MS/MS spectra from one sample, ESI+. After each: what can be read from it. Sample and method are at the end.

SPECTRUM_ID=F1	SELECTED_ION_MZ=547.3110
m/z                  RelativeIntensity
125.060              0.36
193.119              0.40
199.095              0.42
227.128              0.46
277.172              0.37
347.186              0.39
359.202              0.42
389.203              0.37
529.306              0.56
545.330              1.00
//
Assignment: By mass alone: 125.060 C7H9O2+. It comes off at 311 s.

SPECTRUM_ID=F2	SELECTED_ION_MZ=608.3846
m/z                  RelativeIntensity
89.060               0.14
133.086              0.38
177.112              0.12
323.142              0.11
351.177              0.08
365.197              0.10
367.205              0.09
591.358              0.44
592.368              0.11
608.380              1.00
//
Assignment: Losses from the precursor: NH3 to 591.358. By mass alone: 89.060 C4H9O2+. It comes off at 204 s.

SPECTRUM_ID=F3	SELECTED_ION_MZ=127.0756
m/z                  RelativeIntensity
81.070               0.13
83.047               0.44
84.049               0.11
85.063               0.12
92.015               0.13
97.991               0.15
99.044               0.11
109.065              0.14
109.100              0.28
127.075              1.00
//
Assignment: Tentative composition C7H11O2+. May be an in-source fragment. It comes off at 236 s.

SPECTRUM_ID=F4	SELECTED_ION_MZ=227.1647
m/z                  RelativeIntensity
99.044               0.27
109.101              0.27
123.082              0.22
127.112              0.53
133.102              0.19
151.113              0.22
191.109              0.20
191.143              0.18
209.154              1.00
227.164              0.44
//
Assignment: Ion C13H23O3+, likely [M+H]+ of C13H22O3; structure open. It comes off at 196 s.
Annotated peaks: m/z 99.044 C5H7O2+ | m/z 109.101 C8H13+ | m/z 123.082 C8H11O+ | m/z 127.112 C8H15O+ | m/z 191.143 C13H19O+ (loss of 2 H2O) | m/z 209.154 C13H21O2+ (loss of H2O) | m/z 227.164 C13H23O3+ (precursor)

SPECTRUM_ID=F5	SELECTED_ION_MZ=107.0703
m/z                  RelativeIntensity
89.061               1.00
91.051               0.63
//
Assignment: The ion is C4H11O3+. A better scan would help confirm this. It comes off at 207 s.

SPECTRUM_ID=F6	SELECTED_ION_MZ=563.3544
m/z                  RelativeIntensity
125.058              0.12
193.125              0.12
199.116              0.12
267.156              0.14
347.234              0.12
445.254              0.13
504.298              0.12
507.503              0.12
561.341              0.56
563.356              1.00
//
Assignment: No annotation. It comes off at 311 s.

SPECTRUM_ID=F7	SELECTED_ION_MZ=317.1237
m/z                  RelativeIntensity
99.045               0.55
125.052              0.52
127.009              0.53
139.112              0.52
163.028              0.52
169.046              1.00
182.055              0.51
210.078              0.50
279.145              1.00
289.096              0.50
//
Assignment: Tentative composition C14H21O8+. A better scan would help confirm this. Much of the strong signal is not assigned to this ion. It comes off at 150 s.

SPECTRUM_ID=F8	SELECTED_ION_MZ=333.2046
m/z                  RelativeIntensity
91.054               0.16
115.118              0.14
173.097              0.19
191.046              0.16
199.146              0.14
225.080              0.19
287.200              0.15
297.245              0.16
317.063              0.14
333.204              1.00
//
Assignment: Tentative composition C20H29O4+. This spectrum alone may not be enough to confirm it. Much of the strong signal is not assigned to this ion. It comes off at 297 s.

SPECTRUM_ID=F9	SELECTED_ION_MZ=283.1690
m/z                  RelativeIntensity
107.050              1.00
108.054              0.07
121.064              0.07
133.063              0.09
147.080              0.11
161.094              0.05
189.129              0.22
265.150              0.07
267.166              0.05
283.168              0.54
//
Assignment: Tentative formulas, best first: C19H23O2+ (44% of fragment height). Top candidate: [M+H]+ of C19H22O2. If C19H23O2+: assigned ions: 189.129 C13H17O+, 147.080 C10H11O+, 121.064 C8H9O+, 107.050 C7H7O+. It comes off at 239 s.

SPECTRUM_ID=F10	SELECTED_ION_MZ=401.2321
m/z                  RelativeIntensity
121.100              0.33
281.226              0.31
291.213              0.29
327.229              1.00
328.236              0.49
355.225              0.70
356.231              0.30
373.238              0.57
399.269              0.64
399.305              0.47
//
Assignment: Losses from the precursor: CO to 373.238, CH2O2 to 355.225. It comes off at 329 s.

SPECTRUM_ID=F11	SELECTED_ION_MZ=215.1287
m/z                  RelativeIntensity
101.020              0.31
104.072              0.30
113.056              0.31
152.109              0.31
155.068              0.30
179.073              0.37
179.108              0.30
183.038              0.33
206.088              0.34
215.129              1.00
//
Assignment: Tentative composition C11H19O4+. This spectrum alone may not be enough to confirm it. Much of the strong signal is not assigned to this ion. It comes off at 166 s.

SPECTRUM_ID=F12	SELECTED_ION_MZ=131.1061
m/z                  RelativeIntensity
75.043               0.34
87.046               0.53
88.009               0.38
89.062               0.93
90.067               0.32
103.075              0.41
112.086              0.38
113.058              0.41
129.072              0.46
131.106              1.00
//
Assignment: Tentative composition C7H15O2+. A better scan would help confirm this. Much of the strong signal is not assigned to this ion. It comes off at 270 s.

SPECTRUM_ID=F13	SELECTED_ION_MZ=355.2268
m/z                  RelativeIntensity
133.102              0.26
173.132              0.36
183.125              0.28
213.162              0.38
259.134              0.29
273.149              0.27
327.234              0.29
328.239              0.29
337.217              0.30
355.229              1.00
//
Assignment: The ion is C23H31O3+. It comes off at 327 s.

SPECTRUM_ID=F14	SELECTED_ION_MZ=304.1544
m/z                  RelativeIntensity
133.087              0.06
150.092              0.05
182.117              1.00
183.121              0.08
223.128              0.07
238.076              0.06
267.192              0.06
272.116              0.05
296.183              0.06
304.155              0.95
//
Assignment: [M+H]+ of C17H21NO4; a weak lead is Cocaine, COC(=O)C1C(OC(=O)c2ccccc2)CC2CCC1N2C or something close to it. Likely class: Benzene and substituted derivatives. It comes off at 205 s.
Chance of each structure for C17H21NO4 [M+H]+: CCOC(=O)C1C2CCC(CC1OC(=O)c1ccccc1)N2, p=0.29 | Cocaine, COC(=O)C1C(OC(=O)c2ccccc2)CC2CCC1N2C, p=0.28 | not listed, p=0.43
Annotated peaks: m/z 150.092 C9H12NO+ | m/z 182.117 C10H16NO2+ | m/z 304.155 C17H22NO4+ (precursor)

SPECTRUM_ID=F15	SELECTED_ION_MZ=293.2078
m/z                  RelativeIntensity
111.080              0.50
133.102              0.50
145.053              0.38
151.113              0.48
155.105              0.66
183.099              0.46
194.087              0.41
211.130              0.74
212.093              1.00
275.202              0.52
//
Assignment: No annotation. It comes off at 225 s.

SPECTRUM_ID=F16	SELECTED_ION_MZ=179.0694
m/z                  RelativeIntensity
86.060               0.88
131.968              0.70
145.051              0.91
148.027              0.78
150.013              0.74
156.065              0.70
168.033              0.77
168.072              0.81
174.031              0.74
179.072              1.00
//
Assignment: Losses from the precursor: CH5N to 148.027. By mass alone: 86.060 C4H8NO+. It comes off at 154 s.

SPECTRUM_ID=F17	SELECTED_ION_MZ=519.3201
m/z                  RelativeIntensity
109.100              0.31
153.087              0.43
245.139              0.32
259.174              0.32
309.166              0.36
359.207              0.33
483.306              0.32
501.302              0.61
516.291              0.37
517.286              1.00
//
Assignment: No confident match or formula. It comes off at 301 s.

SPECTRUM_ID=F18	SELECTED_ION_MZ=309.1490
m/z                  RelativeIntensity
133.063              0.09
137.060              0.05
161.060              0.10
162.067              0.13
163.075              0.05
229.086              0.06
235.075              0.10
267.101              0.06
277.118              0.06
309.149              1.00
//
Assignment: Ion C20H21O3+, likely [M+H]+ of C20H20O3; structure open. It comes off at 307 s.
Annotated peaks: m/z 137.060 C8H9O2+ | m/z 161.060 C10H9O2+ | m/z 162.067 C10H10O2+• | m/z 163.075 C10H11O2+ | m/z 229.086 C14H13O3+ (loss of C6H8) | m/z 235.075 C16H11O2+ (loss of C4H10O) | m/z 267.101 C17H15O3+ (loss of C3H6) | m/z 309.149 C20H21O3+ (precursor)

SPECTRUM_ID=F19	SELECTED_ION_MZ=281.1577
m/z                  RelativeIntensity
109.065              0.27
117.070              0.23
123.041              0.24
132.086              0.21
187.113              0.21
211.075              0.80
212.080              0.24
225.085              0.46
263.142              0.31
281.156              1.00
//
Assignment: By mass alone: 117.070 C9H9+. It comes off at 294 s.

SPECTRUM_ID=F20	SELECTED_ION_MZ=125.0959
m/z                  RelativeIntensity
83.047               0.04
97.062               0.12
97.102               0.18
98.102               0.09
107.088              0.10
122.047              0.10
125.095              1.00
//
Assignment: The ion is C8H13O+. A better scan would help confirm this. It comes off at 231 s.

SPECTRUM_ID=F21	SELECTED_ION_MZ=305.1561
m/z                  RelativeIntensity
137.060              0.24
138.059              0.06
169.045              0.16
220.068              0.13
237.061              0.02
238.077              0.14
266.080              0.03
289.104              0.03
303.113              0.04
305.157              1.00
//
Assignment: Not annotated. It comes off at 169 s.

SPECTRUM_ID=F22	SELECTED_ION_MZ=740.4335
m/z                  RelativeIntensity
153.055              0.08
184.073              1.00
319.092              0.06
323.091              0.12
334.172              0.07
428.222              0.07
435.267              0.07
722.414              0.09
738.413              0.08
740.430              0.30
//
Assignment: By mass alone: 153.055 C8H9O3+. It comes off at 271 s.

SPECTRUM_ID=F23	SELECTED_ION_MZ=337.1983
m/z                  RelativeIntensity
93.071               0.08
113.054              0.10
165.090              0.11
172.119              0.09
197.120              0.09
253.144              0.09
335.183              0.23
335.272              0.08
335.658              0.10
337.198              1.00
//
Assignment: By mass alone: 93.071 C7H9+. It comes off at 247 s.

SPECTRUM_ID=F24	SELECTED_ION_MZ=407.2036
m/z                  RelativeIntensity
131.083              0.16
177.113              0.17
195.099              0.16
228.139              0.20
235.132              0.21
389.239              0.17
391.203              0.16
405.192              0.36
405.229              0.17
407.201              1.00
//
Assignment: Tentative composition C20H32NaO7+. This spectrum alone may not be enough to confirm it. It comes off at 248 s.

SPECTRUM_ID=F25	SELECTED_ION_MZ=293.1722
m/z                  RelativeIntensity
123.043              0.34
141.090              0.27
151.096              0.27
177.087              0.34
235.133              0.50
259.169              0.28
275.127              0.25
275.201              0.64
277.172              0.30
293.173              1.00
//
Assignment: Tentative composition C15H26NaO4+. This spectrum alone may not be enough to confirm it. It comes off at 284 s.

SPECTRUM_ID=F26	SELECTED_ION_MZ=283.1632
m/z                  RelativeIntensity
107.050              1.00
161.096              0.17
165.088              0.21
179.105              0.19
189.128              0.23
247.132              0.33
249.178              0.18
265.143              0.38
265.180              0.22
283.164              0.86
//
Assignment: Unknown. It comes off at 233 s.

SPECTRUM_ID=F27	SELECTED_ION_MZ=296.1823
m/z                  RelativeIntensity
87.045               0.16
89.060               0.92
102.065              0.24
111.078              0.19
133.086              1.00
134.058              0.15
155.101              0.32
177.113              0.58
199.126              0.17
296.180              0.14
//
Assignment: By mass alone: 102.065 C3H8N3O+, 89.060 C4H9O2+, 87.045 C4H7O2+. It comes off at 205 s.

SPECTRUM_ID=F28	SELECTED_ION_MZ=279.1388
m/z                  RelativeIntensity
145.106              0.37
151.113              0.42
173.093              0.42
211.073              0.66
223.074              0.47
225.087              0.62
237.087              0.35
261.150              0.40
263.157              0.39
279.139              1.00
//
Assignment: Tentative composition C19H19O2+. Much of the strong signal is not assigned to this ion. It comes off at 232 s.

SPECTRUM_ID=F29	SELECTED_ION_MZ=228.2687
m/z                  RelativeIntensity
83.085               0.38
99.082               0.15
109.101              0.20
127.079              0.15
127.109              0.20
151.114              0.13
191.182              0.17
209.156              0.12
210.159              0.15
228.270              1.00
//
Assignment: Tentative composition C15H34N+. It comes off at 326 s.

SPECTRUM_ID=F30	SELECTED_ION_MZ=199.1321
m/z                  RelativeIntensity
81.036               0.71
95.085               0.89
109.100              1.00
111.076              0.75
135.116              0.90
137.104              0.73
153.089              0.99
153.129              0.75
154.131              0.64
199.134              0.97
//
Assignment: Tentative composition C11H19O3+. Much of the strong signal is not assigned to this ion. It comes off at 258 s.

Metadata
Sample origin: Homo sapiens
Acquired on: maXis
Study design: MS/MS data were collected from the skin of people living in towns and from surfaces in their homes (walls and floors of living room, bedroom, kitchen and bathroom). The study looks at how urbanization and house features shape the chemistry of skin and the built environment.
Material: house floor surface swab
Project: Amazon urbanization skin and environmental samples
Repository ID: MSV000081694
